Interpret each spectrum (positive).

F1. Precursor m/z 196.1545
103.0391	100 (C4H7O3+ (loss of C4H15NO));
121.0497	37;
178.0865	20;
151.0393	14;
179.0553	5;
89.0599	2;
90.0631	2;
133.0286	1;
134.0975	1
Assignment: C8H22NO4+; most likely C8H18O4 as [M+NH4]+. No structure assigned. This scan alone may not settle the call. Estimated probability 0.79. RT = 67 s

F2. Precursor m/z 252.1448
88.0759	100 (C4H10NO+);
252.1415	77;
234.1132	24;
136.0620	17;
132.1022	13 (C6H14NO2+);
102.0551	13 (C4H8NO2+);
206.1390	8 (C9H20NO4+ (loss of CH2O2));
192.1384	6;
234.1333	6 (C10H20NO5+ (loss of H2O));
103.0391	5 (C4H7O3+)
Assignment: Best ion formula, uncertain: C10H22NO6+. Estimated probability 0.72. RT = 47 s

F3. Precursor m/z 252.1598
252.1630	100;
234.1126	40;
88.0758	28 (C4H10NO+);
103.0392	17 (C4H7O3+);
136.0620	7;
192.1383	7 (C12H18NO+ (loss of C2H4O2));
206.1176	7 (C12H16NO2+ (loss of C2H6O));
234.0778	5;
100.0761	5 (C5H10NO+);
192.0653	4
Assignment: Best ion formula, uncertain: C14H22NO3+. Estimated probability 0.81. RT = 77 s

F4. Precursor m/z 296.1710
88.0759	100 (C4H10NO+);
132.1019	24 (C6H14NO2+);
146.0816	22 (C6H12NO3+);
279.1248	15;
250.1658	14 (C11H24NO5+ (loss of CH2O2));
100.0759	13 (C5H10NO+);
85.0286	12 (C4H5O2+);
103.0389	11 (C4H7O3+);
118.0864	11 (C5H12NO2+);
87.0443	10 (C4H7O2+)
Assignment: Best ion formula, uncertain: C12H26NO7+. Estimated probability 0.54. RT = 52 s

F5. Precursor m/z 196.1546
103.0391	100 (C4H7O3+ (loss of C4H15NO));
121.0497	35;
178.0864	20;
151.0392	12;
179.0554	5;
89.0599	2;
101.0599	2;
150.0916	2;
134.0973	2;
151.0966	1
Assignment: C8H22NO4+; most likely C8H18O4 as [M+NH4]+. No structure assigned. This scan alone may not settle the call. Estimated probability 0.79. RT = 62 s

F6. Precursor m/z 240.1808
103.0391	100 (C4H7O3+);
165.0761	13;
195.1230	13 (C8H19O5+ (loss of C2H7N));
121.0497	8 (C4H9O4+);
177.0760	7;
89.0599	7 (C4H9O2+);
116.0425	7;
115.0392	6 (C5H7O3+);
147.0654	4;
223.0816	4
Assignment: C10H26NO5+; most likely C10H22O5 as [M+NH4]+. No structure assigned. Estimated probability 0.78. RT = 98 s

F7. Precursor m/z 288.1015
166.0740	100 (C8H10N2O2+•);
246.0910	95 (C9H16N3O3S+ (loss of C2H2O));
96.0684	71;
182.0929	38 (C8H12N3O2+);
228.0805	22 (C9H14N3O2S+ (loss of C2H4O2));
288.1011	18 (precursor);
95.0605	16 (C5H7N2+);
141.0482	15 (C6H9N2S+);
186.0695	12 (C7H12N3OS+);
201.0514	9
Assignment: C11H18N3O4S+; most likely C11H17N3O4S as [M+H]+. No structure assigned. Class: Carboxylic acids and derivatives. Estimated probability 0.88. RT = 95 s

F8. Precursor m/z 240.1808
103.0391	100 (C4H7O3+);
195.1231	14 (C8H19O5+ (loss of C2H7N));
165.0760	12;
121.0497	8 (C4H9O4+);
89.0599	8 (C4H9O2+);
177.0760	7;
147.0653	5;
116.0425	5;
133.0860	4;
223.0815	4
Assignment: C10H26NO5+; most likely C10H22O5 as [M+NH4]+. No structure assigned. Estimated probability 0.78. RT = 80 s

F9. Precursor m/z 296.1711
88.0759	100 (C4H10NO+);
132.1022	27 (C6H14NO2+);
243.0865	13;
103.0392	10 (C4H7O3+);
100.0759	7 (C5H10NO+);
146.0815	7 (C6H12NO3+);
250.1641	6;
114.0916	6 (C6H12NO+);
278.1768	6;
278.1036	6
Assignment: C12H26NO7+; most likely C12H25NO7 as [M+H]+. No structure assigned. Estimated probability 0.83. RT = 42 s

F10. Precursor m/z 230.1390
230.1382	100 (precursor);
130.0501	60 (C5H8NO3+);
148.0607	52 (C5H10NO4+ (loss of C6H10));
84.0446	36 (C4H6NO+);
102.0552	25 (C4H8NO2+);
83.0858	20 (C6H11+);
184.1332	6 (C10H18NO2+ (loss of CH2O2));
213.0759	5;
212.0915	4;
85.0285	4 (C4H5O2+)
Assignment: Likely 2-(cyclohexylamino)pentanedioic acid, O=C(O)CCC(NC1CCCCC1)C(=O)O (C11H19NO4, [M+H]+). Class: Carboxylic acids and derivatives. Estimated probability 0.73. RT = 113 s.
Candidates for C11H19NO4 [M+H]+, with the chance of each: 2-(cyclohexylamino)pentanedioic acid, O=C(O)CCC(NC1CCCCC1)C(=O)O 0.73 | none of these 0.27

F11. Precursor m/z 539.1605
539.1594	100 (precursor);
263.0644	16 (C10H12N2NaO5+);
281.0749	16 (C10H14N2NaO6+);
192.0634	12 (C8H11NNaO3+);
410.1174	11 (C15H21N3NaO9+);
152.0321	9 (C5H7NNaO3+);
450.1492	9 (C18H25N3NaO9+ (loss of C2H3NO3));
321.1066	9 (C13H18N2NaO6+);
303.0963	8 (C13H16N2NaO5+);
494.1397	5 (C19H25N3NaO11+ (loss of CH3NO))
Assignment: Best ion formula, uncertain: C20H28N4NaO12+. Estimated probability 0.66. RT = 49 s

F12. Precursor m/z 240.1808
103.0391	100 (C4H7O3+);
165.0760	13;
195.1229	10 (C8H19O5+ (loss of C2H7N));
121.0496	8 (C4H9O4+);
177.0760	7;
89.0598	5 (C4H9O2+);
147.0653	5;
116.0424	4;
223.0814	4;
133.0860	3
Assignment: C10H26NO5+; most likely C10H22O5 as [M+NH4]+. No structure assigned. Estimated probability 0.78. RT = 104 s

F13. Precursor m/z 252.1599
252.1601	100 (precursor);
88.0759	56 (C4H10NO+);
234.1131	16;
136.0620	11;
102.0551	8 (C4H8NO2+);
132.1022	8 (C6H14NO2+);
206.1389	6;
192.1382	4 (C12H18NO+ (loss of C2H4O2));
103.0392	4 (C4H7O3+);
100.0759	3 (C5H10NO+)
Assignment: Best ion formula, uncertain: C14H22NO3+. Estimated probability 0.72. RT = 47 s

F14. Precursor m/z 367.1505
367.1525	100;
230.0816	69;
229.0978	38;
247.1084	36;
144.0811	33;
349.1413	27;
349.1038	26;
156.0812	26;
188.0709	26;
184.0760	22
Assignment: Tentative formulas, best first: C17H23N2O7+, score 0.88. The first would be C17H22N2O7 as [M+H]+. Under C17H23N2O7+: main product ions: 247.1084 C13H15N2O3+, 230.0816 C13H12NO3+, 229.0978 C13H13N2O2+, 188.0709 C11H10NO2+, 184.0760 C12H10NO+, 156.0812 C11H10N+, 144.0811 C10H10N+. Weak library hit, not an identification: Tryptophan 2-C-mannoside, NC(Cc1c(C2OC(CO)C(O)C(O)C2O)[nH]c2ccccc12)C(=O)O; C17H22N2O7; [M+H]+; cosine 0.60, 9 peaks. RT = 83 s

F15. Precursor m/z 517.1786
130.0501	100 (C5H8NO3+);
168.0658	85 (C8H10NO3+);
84.0446	54 (C4H6NO+);
259.0930	54 (C10H15N2O6+);
213.0874	53 (C9H13N2O4+);
241.0824	47 (C10H13N2O5+);
196.0608	40 (C9H10NO4+);
102.0552	38 (C4H8NO2+);
471.1736	37 (C19H27N4O10+ (loss of CH2O2));
147.0766	34 (C5H11N2O3+)
Assignment: Best ion formula, uncertain: C20H29N4O12+. Class: Carboxylic acids and derivatives. Estimated probability 0.80. RT = 45 s

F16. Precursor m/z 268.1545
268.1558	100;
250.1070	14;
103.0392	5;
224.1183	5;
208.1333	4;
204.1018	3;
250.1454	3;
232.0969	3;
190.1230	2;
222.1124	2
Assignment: Ion formula C14H22NO4+; adduct and structure open. RT = 118 s

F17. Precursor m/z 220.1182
90.0551	100 (C3H8NO2+);
202.1052	39;
220.1190	34 (precursor);
184.0970	30 (C9H14NO3+ (loss of 2 H2O));
116.0344	17 (C4H6NO3+);
124.0759	13 (C7H10NO+ (loss of C2H8O4));
142.0864	9 (C7H12NO2+ (loss of C2H6O3));
86.0603	7 (C4H8NO+);
144.1385	7;
103.0755	7 (C5H11O2+)
Assignment: Likely pantothenic acid, CC(C)(CO)C(O)C(=O)NCCC(=O)O (C9H17NO5, [M+H]+). Estimated probability 0.82. RT = 105 s.
Candidates for C9H17NO5 [M+H]+, with the chance of each: pantothenic acid, CC(C)(CO)C(O)C(=O)NCCC(=O)O 0.82 | none of these 0.18

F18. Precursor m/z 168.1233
89.0598	100 (C4H9O2+ (loss of C2H9NO2));
151.0966	58 (C6H15O4+ (loss of NH3));
133.0860	14 (C6H13O3+ (loss of H2O + NH3));
107.0703	6 (C4H11O3+ (loss of C2H7NO))
Assignment: Likely Triethylene glycol, OCCOCCOCCO (C6H14O4, [M+NH4]+). Class: Organooxygen compounds. Estimated probability 0.81. RT = 61 s.
Candidates for C6H14O4 [M+NH4]+, with the chance of each: Triethylene glycol, OCCOCCOCCO 0.81 | none of these 0.19

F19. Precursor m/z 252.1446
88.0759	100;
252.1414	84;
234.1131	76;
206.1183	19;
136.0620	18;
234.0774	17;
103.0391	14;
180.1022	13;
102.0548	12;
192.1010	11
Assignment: Best ion formula, uncertain: C10H22NO6+. This ion alone may not settle the call. RT = 62 s

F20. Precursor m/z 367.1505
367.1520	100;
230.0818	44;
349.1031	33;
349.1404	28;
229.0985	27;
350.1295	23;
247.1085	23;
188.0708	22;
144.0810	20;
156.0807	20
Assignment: Precursor loses H2O to 349.1404. By mass alone: 156.0807 C11H10N+, 144.0810 C10H10N+. RT = 76 s

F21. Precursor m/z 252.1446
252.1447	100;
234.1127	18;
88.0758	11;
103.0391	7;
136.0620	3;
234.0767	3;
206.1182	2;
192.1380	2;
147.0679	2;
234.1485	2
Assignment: Best ion formula, uncertain: C10H22NO6+. This ion alone may not settle the call. RT = 77 s

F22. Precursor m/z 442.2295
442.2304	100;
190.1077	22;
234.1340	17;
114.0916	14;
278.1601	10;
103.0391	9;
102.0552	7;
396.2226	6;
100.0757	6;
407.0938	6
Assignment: Tentative formulas, best first: C18H36NO11+, score 0.70. Under C18H36NO11+: main product ions: 396.2226 C17H34NO9+, 278.1601 C12H24NO6+, 234.1340 C10H20NO5+, 190.1077 C8H16NO4+, 103.0391 C4H7O3+. RT = 47 s

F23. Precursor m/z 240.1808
103.0391	100 (C4H7O3+);
165.0760	13;
195.1230	11 (C8H19O5+ (loss of C2H7N));
121.0497	8 (C4H9O4+);
177.0760	7;
89.0599	6 (C4H9O2+);
116.0425	5;
147.0653	5;
115.0391	4 (C5H7O3+);
223.0815	4
Assignment: C10H26NO5+; most likely C10H22O5 as [M+NH4]+. No structure assigned. Estimated probability 0.78. RT = 92 s

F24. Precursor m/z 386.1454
351.1103	100;
333.0982	74 (C17H17O7+ (loss of 2 H2O + NH3));
369.1220	67;
305.1034	57 (C16H17O6+ (loss of CH7NO3));
287.0923	44 (C16H15O5+ (loss of CH9NO4));
323.1161	36;
351.0711	33;
259.0967	27 (C15H15O4+);
333.1338	26;
99.0443	24 (C5H7O2+)
Assignment: Ion formula C17H24NO9+; adduct and structure open. Estimated probability 1.00. RT = 116 s

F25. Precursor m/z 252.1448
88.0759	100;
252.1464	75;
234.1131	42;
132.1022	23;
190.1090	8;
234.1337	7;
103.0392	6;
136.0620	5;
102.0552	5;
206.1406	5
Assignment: By mass alone: 136.0620 C5H6N5+, 132.1022 C6H14NO2+, 103.0392 C4H7O3+, 102.0552 C4H8NO2+, 88.0759 C4H10NO+. RT = 40 s

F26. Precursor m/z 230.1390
230.1379	100 (precursor);
130.0501	55 (C5H8NO3+);
148.0606	50 (C5H10NO4+ (loss of C6H10));
84.0446	37 (C4H6NO+);
102.0551	25 (C4H8NO2+);
83.0858	18 (C6H11+);
85.0286	8 (C4H5O2+);
184.1335	6 (C10H18NO2+ (loss of CH2O2));
212.0914	6;
213.0762	6
Assignment: Likely 2-(cyclohexylamino)pentanedioic acid, O=C(O)CCC(NC1CCCCC1)C(=O)O (C11H19NO4, [M+H]+). Class: Carboxylic acids and derivatives. Estimated probability 0.72. RT = 106 s.
Candidates for C11H19NO4 [M+H]+, with the chance of each: 2-(cyclohexylamino)pentanedioic acid, O=C(O)CCC(NC1CCCCC1)C(=O)O 0.72 | none of these 0.28

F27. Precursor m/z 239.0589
115.0392	100 (C5H7O3+);
75.0444	22 (C3H7O2+);
101.0235	12 (C4H5O3+);
129.0548	12 (C6H9O3+);
83.0130	11 (C4H3O2+);
89.0599	11 (C4H9O2+);
175.0605	7 (C7H11O5+ (loss of CH4OS));
133.0862	5 (C6H13O3+);
194.1072	2;
221.0948	1
Assignment: Best ion formula, uncertain: C8H15O6S+. Estimated probability 0.69. RT = 73 s

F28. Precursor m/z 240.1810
103.0391	100 (C4H7O3+);
165.0761	13;
195.1232	10 (C8H19O5+ (loss of C2H7N));
121.0497	8 (C4H9O4+);
177.0762	7;
89.0599	6 (C4H9O2+);
147.0654	5;
116.0425	4;
223.0816	4;
115.0392	4
Assignment: C10H26NO5+; most likely C10H22O5 as [M+NH4]+. No structure assigned. Estimated probability 0.78. RT = 74 s

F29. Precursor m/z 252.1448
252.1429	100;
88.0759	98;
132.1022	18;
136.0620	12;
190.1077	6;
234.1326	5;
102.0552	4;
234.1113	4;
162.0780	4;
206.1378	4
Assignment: Tentative formulas, best first: C10H22NO6+, score 0.88. The first would be C10H21NO6 as [M+H]+. Under C10H22NO6+: main product ions: 190.1077 C8H16NO4+, 132.1022 C6H14NO2+, 102.0552 C4H8NO2+, 88.0759 C4H10NO+. RT = 55 s

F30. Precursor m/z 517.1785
130.0501	100 (C5H8NO3+);
168.0658	86 (C8H10NO3+);
259.0930	62 (C10H15N2O6+);
213.0874	58 (C9H13N2O4+);
241.0823	55 (C10H13N2O5+);
84.0447	52 (C4H6NO+);
196.0607	48 (C9H10NO4+);
471.1731	46 (C19H27N4O10+ (loss of CH2O2));
147.0767	41 (C5H11N2O3+);
102.0551	38 (C4H8NO2+)
Assignment: Best ion formula, uncertain: C20H29N4O12+. Class: Carboxylic acids and derivatives. Estimated probability 0.80. RT = 51 s

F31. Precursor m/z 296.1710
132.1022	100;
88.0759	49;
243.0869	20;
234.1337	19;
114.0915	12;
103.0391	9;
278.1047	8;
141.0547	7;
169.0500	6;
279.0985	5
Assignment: Tentative formulas, best first: C12H26NO7+, score 0.62. Under C12H26NO7+: fragment formulas: 234.1337 C10H20NO5+, 141.0547 C7H9O3+, 103.0391 C4H7O3+. RT = 70 s

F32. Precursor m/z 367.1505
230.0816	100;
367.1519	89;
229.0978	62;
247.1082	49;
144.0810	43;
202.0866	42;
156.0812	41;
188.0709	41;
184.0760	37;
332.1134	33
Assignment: Precursor loses H2O + NH3 to 332.1134. Tentative formulas, best first: C17H23N2O7+, score 0.94. The first would be C17H22N2O7 as [M+H]+. Under C17H23N2O7+: assigned ions: 332.1134 C17H18NO6+, 247.1082 C13H15N2O3+, 230.0816 C13H12NO3+, 229.0978 C13H13N2O2+, 202.0866 C12H12NO2+, 188.0709 C11H10NO2+, 184.0760 C12H10NO+, 156.0812 C11H10N+, 144.0810 C10H10N+. RT = 94 s

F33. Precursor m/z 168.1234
89.0599	100 (C4H9O2+ (loss of C2H9NO2));
151.0967	55 (C6H15O4+ (loss of NH3));
133.0861	12 (C6H13O3+ (loss of H2O + NH3));
107.0704	6 (C4H11O3+ (loss of C2H7NO));
126.0551	2;
140.0343	2
Assignment: Likely Triethylene glycol, OCCOCCOCCO (C6H14O4, [M+NH4]+). Class: Organooxygen compounds. Estimated probability 0.81. RT = 56 s.
Candidates for C6H14O4 [M+NH4]+, with the chance of each: Triethylene glycol, OCCOCCOCCO 0.81 | none of these 0.19

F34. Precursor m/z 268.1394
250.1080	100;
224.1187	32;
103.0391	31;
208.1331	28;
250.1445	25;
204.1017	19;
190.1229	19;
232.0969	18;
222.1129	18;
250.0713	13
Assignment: By mass alone: 103.0391 C4H7O3+. RT = 118 s

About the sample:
Source given for the study: environmental samples
Instrument: Q Exactive
Preparation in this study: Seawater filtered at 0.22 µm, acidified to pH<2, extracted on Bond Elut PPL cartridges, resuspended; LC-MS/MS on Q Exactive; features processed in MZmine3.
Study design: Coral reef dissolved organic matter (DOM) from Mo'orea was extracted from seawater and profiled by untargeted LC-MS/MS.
Setting: coral reef, Mo'orea
Method: Q Exactive LC-MS/MS, PPL extract
Material: seawater DOM (PPL extract)
Project: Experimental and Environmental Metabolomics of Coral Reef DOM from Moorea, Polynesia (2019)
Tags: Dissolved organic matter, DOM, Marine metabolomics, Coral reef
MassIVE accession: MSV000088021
